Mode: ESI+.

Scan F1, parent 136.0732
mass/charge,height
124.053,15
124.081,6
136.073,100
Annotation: Ion formula probably C6H11NNaO+. Another ion of the same compound would help confirm this. Retention time: 1.0 min.

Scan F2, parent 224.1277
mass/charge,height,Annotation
121.029,21,
165.053,100,C9H9O3+ loss of C3H9N
166.056,8,
224.128,55,C12H18NO3+ (precursor)
Annotation: Ion formula probably C12H18NO3+. The call may need more than this one scan. Confidence 0.51. Retention time: 0.6 min.

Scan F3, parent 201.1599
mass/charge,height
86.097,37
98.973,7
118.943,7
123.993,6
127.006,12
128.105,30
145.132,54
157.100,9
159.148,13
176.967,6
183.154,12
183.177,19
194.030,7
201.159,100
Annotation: Likely formula C10H20N2O2 ([M+H]+, ion C10H21N2O2+). Retention time: 1.4 min.
